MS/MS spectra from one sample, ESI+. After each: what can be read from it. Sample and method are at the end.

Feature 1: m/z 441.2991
69.070   68 C5H9+
71.049   39 C4H7O+
81.070   65 C6H9+
83.085   40 C6H11+
95.085   77 C7H11+
107.085   39 C8H11+
109.101   53 C8H13+
150.055   86
231.137   61 C15H19O2+
286.107   46
404.220   41
422.228   38
423.288   58 C28H39O3+ (loss of H2O)
441.299   100 precursor
-> The ion is C28H41O4+. This scan alone may not settle the call. Retention 6.6 min.

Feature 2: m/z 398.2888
84.044   14
102.055   18
109.065   19 C7H9O+
119.085   13 C9H11+
137.059   42 C8H9O2+
152.034   26 C7H6NO3+
165.127   25 C11H17O+
170.044   19 C7H8NO4+
173.132   18 C13H17+
188.055   57 C7H10NO5+
229.195   19
275.200   11
293.210   100 C18H29O3+
294.214   14
-> Best ion formula, uncertain: C22H40NO5+. This scan alone may not settle the call. Retention 6.5 min.

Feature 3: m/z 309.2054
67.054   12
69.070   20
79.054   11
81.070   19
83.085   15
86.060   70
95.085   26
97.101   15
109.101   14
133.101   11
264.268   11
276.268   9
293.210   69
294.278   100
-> The ion is C18H29O4+. This scan alone may not settle the call. Retention 6.1 min.

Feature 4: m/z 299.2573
57.070   100 C4H9+
60.044   70
67.054   44 C5H7+
69.070   90 C5H9+
71.085   63 C5H11+
81.070   92 C6H9+
83.085   100 C6H11+
85.101   43 C6H13+
95.085   95 C7H11+
97.101   91 C7H13+
109.101   62 C8H13+
111.117   45 C8H15+
245.226   43 C18H29+ (loss of 3 H2O)
299.257   47 precursor
-> Likely formula C18H34O3 ([M+H]+, ion C18H35O3+). Retention 6.1 min.
Candidates for C18H34O3 [M+H]+, with the chance of each: 9-Oxooctadecanoic acid, CCCCCCCCCC(=O)CCCCCCCC(=O)O (46%); 10-Oxooctadecanoic acid, CCCCCCCCC(=O)CCCCCCCCC(=O)O (5%); FA 18:1+1O, CCCCCCCCC1OC1CCCCCCCC(=O)O (4%); none of these (45%)

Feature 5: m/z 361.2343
81.070   2 C6H9+
95.049   2 C6H7O+
95.085   2 C7H11+
109.101   6 C8H13+
119.085   2 C9H11+
121.101   2
123.044   3 C7H7O2+
145.101   2 C11H13+
147.117   2 C11H15+
187.148   3 C14H19+
189.163   2 C14H21+
311.199   2
343.225   6 C20H32NaO3+ (loss of H2O)
361.234   100 precursor
-> Best ion formula, uncertain: C20H34NaO4+. This scan alone may not settle the call. Retention 5.7 min.

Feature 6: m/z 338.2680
62.060   75 C2H8NO+
71.085   19 C5H11+
81.070   9 C6H9+
93.070   7 C7H9+
95.085   8 C7H11+
99.080   19 C6H11O+
121.101   7
179.143   12 C12H19O+
222.185   21 C14H24NO+
240.195   27 C14H26NO2+ (loss of C6H10O)
240.966   7
320.257   100 C20H34NO2+ (loss of H2O)
321.265   10 C20H35NO2+•
338.269   24 precursor
-> Likely the lipid NAE 18:3;O (C20H35NO3, [M+H]+). Retention 5.8 min.

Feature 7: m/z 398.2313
68.997   9 C3HO2+
84.044   23 C4H6NO+
102.055   31 C4H8NO2+
126.018   11 C5H4NO3+
152.034   41 C7H6NO3+
159.116   13 C12H15+
170.044   37 C7H8NO4+
173.132   30 C13H17+
188.055   100
201.163   13 C15H21+
227.179   12 C17H23+
229.194   29 C17H25+
296.294   38
398.231   13 precursor
-> Likely formula C24H31NO4 ([M+H]+, ion C24H32NO4+). Likely class: Pyrrolines. Retention 6.4 min.
Candidates for C24H31NO4 [M+H]+, with the chance of each: Altercrasin E, CC=CC1C=C2C=CC3CC(C)CCC3C2(C)C(=O)C12C(=O)NC(C(C)O)C2=O (15%); CC=CC=CC1C=CC2CC(C)C=CC2C1(C)C(O)=C1C(=O)NC(C(C)O)C1=O (in silico) (10%); none of these (75%)

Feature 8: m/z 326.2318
81.070   31 C6H9+
93.070   21 C7H9+
95.085   36 C7H11+
107.085   26 C8H11+
109.101   41 C8H13+
121.101   32
135.116   43 C10H15+
147.116   21 C11H15+
175.111   28 C12H15O+
229.194   20 C17H25+ (loss of CH7NO4)
247.205   32 C17H27O+ (loss of CH5NO3)
257.189   26
275.200   100
293.211   50
-> Best ion formula, uncertain: C18H32NO4+. Retention 5.6 min.

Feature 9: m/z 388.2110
81.070   43 C6H9+
95.085   47 C7H11+
107.085   39 C8H11+
109.101   43 C8H13+
152.070   36 C8H10NO2+
159.116   33 C12H15+
173.132   63 C13H17+
180.065   41 C9H10NO3+
199.148   71 C15H19+
298.180   33 C19H24NO2+ (loss of C3H6O3)
325.252   53
329.172   72
342.205   100 C21H28NO3+ (loss of CH2O2)
388.210   92 precursor
-> Likely formula C22H29NO5 ([M+H]+, ion C22H30NO5+). Retention 5.7 min.

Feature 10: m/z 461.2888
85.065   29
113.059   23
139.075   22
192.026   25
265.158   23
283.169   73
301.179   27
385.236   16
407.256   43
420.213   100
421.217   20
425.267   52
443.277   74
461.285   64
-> Low-mass fragments fit 139.075 C8H11O2+, 113.059 C6H9O2+, 85.065 C5H9O+. Retention 5.5 min.

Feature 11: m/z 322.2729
62.060   100 C2H8NO+
67.054   7 C5H7+
81.070   12 C6H9+
93.070   6 C7H9+
95.085   11 C7H11+
107.085   6 C8H11+
109.101   5 C8H13+
121.101   6
135.117   4 C10H15+
177.163   4 C13H21+
243.210   6 C18H27+ (loss of C2H9NO2)
261.221   7 C18H29O+ (loss of C2H7NO)
322.273   48 precursor
-> Tentatively the lipid NAE 18:3 (C20H35NO2, [M+H]+). Retention 6.1 min.

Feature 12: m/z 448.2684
67.054   24 C5H7+
85.065   27 C5H9O+
109.101   43 C8H13+
120.044   26 C7H6NO+
137.059   25 C8H9O2+
139.111   79 C9H15O+
146.060   32 C9H8NO+
173.117   78 C9H17O3+
244.133   100 C15H18NO2+
258.148   31 C16H20NO2+
260.164   31 C16H22NO2+
269.189   31 C19H25O+
293.211   33 C18H29O3+
392.066   30
-> Best ion formula, uncertain: C25H38NO6+. Retention 6.3 min.

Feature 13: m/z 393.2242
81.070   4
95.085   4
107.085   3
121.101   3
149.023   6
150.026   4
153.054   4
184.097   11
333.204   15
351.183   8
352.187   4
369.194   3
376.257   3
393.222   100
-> Best ion formula, uncertain: C20H34NaO6+. Retention 5.5 min.

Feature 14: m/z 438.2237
69.070   5 C5H9+
81.070   3 C6H9+
95.085   2 C7H11+
99.080   3 C6H11O+
109.101   4 C8H13+
121.101   3
210.037   3 C7H9NNaO5+
225.127   2 C16H17O+
283.169   11 C19H23O2+
284.172   3
367.226   2 C24H31O3+ (loss of H2NNaO2)
394.198   30 C22H29NNaO4+ (loss of C2H4O)
395.201   5
438.224   100 precursor
-> Likely formula C24H33NO5 ([M+Na]+, ion C24H33NNaO5+). Retention 5.4 min.

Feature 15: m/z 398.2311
84.044   38 C4H6NO+
102.055   44 C4H8NO2+
152.034   70 C7H6NO3+
159.116   35 C12H15+
170.044   48 C7H8NO4+
173.132   46 C13H17+
188.055   93
190.086   65 C11H12NO2+
225.163   33 C17H21+
229.194   100 C17H25+
237.163   38 C18H21+
354.205   30 C22H28NO3+ (loss of C2H4O)
380.221   30 C24H30NO3+ (loss of H2O)
398.231   100 precursor
-> Likely formula C24H31NO4 ([M+H]+, ion C24H32NO4+). Likely class: Pyrrolines. Retention 5.3 min.
Candidates for C24H31NO4 [M+H]+, with the chance of each: Altercrasin E, CC=CC1C=C2C=CC3CC(C)CCC3C2(C)C(=O)C12C(=O)NC(C(C)O)C2=O (15%); CC=CC=CC1C=CC2CC(C)C=CC2C1(C)C(O)=C1C(=O)NC(C(C)O)C1=O (in silico) (10%); none of these (75%)

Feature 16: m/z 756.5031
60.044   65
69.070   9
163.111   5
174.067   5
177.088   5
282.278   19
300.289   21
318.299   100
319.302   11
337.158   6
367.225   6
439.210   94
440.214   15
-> Low-mass fragments fit 163.111 C11H15O+, 69.070 C5H9+, 60.044 C2H6NO+. Retention 5.9 min.

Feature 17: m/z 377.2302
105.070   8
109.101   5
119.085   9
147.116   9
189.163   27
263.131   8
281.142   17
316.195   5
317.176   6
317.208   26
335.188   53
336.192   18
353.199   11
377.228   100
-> Low-mass fragments fit 147.116 C11H15+, 119.085 C9H11+, 109.101 C8H13+, 105.070 C8H9+. Retention 6.4 min.

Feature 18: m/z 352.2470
67.054   14 C5H7+
71.085   15 C5H11+
81.070   17 C6H9+
93.070   15 C7H9+
95.085   18 C7H11+
107.085   16 C8H11+
151.111   16 C10H15O+
275.199   26 C18H27O2+ (loss of C2H7NO2)
292.226   52 C18H30NO2+ (loss of C2H4O2)
293.209   37
310.237   24 C18H32NO3+ (loss of C2H2O)
319.226   28
334.237   18 C20H32NO3+ (loss of H2O)
352.247   100 precursor
-> Tentatively the lipid FA 18:3;O amide of glycine (C20H33NO4, [M+H]+). Retention 6.1 min.

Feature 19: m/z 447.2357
67.054   23 C5H7+
81.070   25 C6H9+
85.065   70 C5H9O+
109.065   51 C7H9O+
113.059   62 C6H9O2+
120.044   32
137.059   96 C8H9O2+
139.111   28 C9H15O+
201.163   84 C15H21+
245.046   25
269.189   100 C19H25O+
411.217   32
411.290   36
429.301   69
-> Best ion formula, uncertain: C25H35O7+. Another ion of the same compound would help confirm this. Retention 6.2 min.

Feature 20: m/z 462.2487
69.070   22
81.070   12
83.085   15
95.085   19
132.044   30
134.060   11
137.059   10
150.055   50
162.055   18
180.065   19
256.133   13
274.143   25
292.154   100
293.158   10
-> Formula candidates: C25H36NO7+, score 0.17. Low-mass fragments fit 137.059 C8H9O2+, 95.085 C7H11+, 83.085 C6H11+, 81.070 C6H9+, 69.070 C5H9+. Retention 6.5 min.

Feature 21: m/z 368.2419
79.054   18 C6H7+
81.070   27 C6H9+
93.070   26 C7H9+
95.085   19 C7H11+
107.085   21 C8H11+
109.065   40 C7H9O+
121.101   23
135.116   19 C10H15+
137.059   75 C8H9O2+
151.111   16 C10H15O+
163.111   31 C11H15O+
277.216   28 C18H29O2+ (loss of C2H5NO3)
291.195   100 C18H27O3+ (loss of C2H7NO2)
351.253   20
-> Likely formula C20H30O5 ([M+NH4]+, ion C20H34NO5+). Retention 6.3 min.

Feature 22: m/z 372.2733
67.053   20 C5H7+
81.069   36
83.084   22
93.068   18
95.084   30
107.084   18
121.101   26
123.117   40 C9H15+
149.132   19 C11H17+
165.127   26 C11H17O+
259.205   19 C18H27O+
277.215   78 C18H29O2+ (loss of C2H9NO3)
295.226   28 C18H31O3+ (loss of C2H7NO2)
313.177   100
-> Likely formula C20H34O5 ([M+NH4]+, ion C20H38NO5+). Retention 6.4 min.

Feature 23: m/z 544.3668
57.070   12 C4H9+
69.070   63 C5H9+
83.085   22 C6H11+
86.096   23
88.039   24
104.107   100
116.034   15
134.045   60
146.981   39
175.111   13 C12H15O+
269.189   14 C19H25O+
339.288   14
393.314   27
485.263   55
-> Best ion formula, uncertain: C25H54NO11+. This spectrum alone may not be enough to confirm it. Retention 6.6 min.

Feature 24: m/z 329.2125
67.054   32 C5H7+
81.070   49 C6H9+
83.085   31 C6H11+
93.070   20 C7H9+
95.085   33 C7H11+
99.080   20 C6H11O+
109.101   47 C8H13+
165.127   23 C11H17O+
173.117   37 C9H17O3+
175.096   68
277.215   43
293.190   24 C21H25O+ (loss of 2 H2O)
311.202   54
329.209   100 precursor
-> Best ion formula, uncertain: C21H29O3+. Retention 5.9 min.

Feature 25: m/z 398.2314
84.044   30 C4H6NO+
102.055   32 C4H8NO2+
152.034   45 C7H6NO3+
159.116   27 C12H15+
161.132   25 C12H17+
170.044   84 C7H8NO4+
173.132   50 C13H17+
175.123   25
188.055   100
199.148   26 C15H19+
201.163   32 C15H21+
229.194   49 C17H25+
370.237   27 C23H32NO3+ (loss of CO)
398.229   31 precursor
-> Likely formula C24H31NO4 ([M+H]+, ion C24H32NO4+). Likely class: Pyrrolines. Retention 5.5 min.
Candidates for C24H31NO4 [M+H]+, with the chance of each: Altercrasin E, CC=CC1C=C2C=CC3CC(C)CCC3C2(C)C(=O)C12C(=O)NC(C(C)O)C2=O (15%); CC=CC=CC1C=CC2CC(C)C=CC2C1(C)C(O)=C1C(=O)NC(C(C)O)C1=O (in silico) (10%); none of these (75%)

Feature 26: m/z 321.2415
95.085   6 C7H11+
107.085   13 C8H11+
119.085   5 C9H11+
121.101   4
135.080   5 C9H11O+
149.096   5 C10H13O+
177.127   4 C12H17O+
179.143   5 C12H19O+
191.142   9 C13H19O+
275.236   17 C19H31O+ (loss of CH2O2)
285.221   5 C20H29O+ (loss of 2 H2O)
303.231   100 C20H31O2+ (loss of H2O)
304.234   13
321.241   15 precursor
-> Tentatively 12,15-Epoxy-13,14-dimethyloctadeca-12,14,16-trienoic acid, CC=Cc1oc(CCCCCCCCCCC(=O)O)c(C)c1C or a related isomer (C20H32O3, [M+H]+). Retention 5.5 min.
Candidates for C20H32O3 [M+H]+, with the chance of each: 12,15-Epoxy-13,14-dimethyloctadeca-12,14,16-trienoic acid, CC=Cc1oc(CCCCCCCCCCC(=O)O)c(C)c1C (55%); 6-Oxocativic acid, CC1=CC(=O)C2C(C)(C)CCCC2(C)C1CCC(C)CC(=O)O (6%); none of these (39%)

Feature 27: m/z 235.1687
57.070   14 C4H9+
123.044   1 C7H7O2+
179.106   21 C11H15O2+ (loss of C4H8)
180.109   1
189.090   1
191.070   1
217.085   3
217.121   1
235.169   100 precursor
-> Likely 3,5-Ditert-butyl-4-hydroxybenzaldehyde, CC(C)(C)c1cc(C=O)cc(C(C)(C)C)c1O (C15H22O2, [M+H]+). Retention 6.5 min.
Candidates for C15H22O2 [M+H]+, with the chance of each: 3,5-Ditert-butyl-4-hydroxybenzaldehyde, CC(C)(C)c1cc(C=O)cc(C(C)(C)C)c1O (87%); 3,5-Di-tert-butylsalicylaldehyde, CC(C)(C)c1cc(C=O)c(O)c(C(C)(C)C)c1 (6%); none of these (7%)

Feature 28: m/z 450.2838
67.054   12 C5H7+
81.070   7 C6H9+
85.065   9 C5H9O+
109.101   22 C8H13+
113.059   8 C6H9O2+
120.044   100 C7H6NO+
121.047   5
138.055   90 C7H8NO2+
155.106   10 C9H15O2+
173.117   34 C9H17O3+
253.194   9 C19H25+
271.203   4
277.216   5 C18H29O2+
431.311   6
-> Likely formula C25H39NO6 ([M+H]+, ion C25H40NO6+). Retention 6.1 min.

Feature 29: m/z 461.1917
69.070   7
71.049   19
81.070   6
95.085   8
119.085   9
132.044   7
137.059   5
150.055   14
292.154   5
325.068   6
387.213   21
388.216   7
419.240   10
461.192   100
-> Low-mass fragments fit 119.085 C9H11+, 95.085 C7H11+, 81.070 C6H9+, 71.049 C4H7O+, 69.070 C5H9+. Retention 6.2 min.

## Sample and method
Sample origin: Alternaria
Mass spectrometer: Q Exactive
Time: 3 weeks
Extract: ethyl acetate
Material: fungal culture extract
Method: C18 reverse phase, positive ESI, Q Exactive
Title: Chemical and Genetic Fungal Diversity
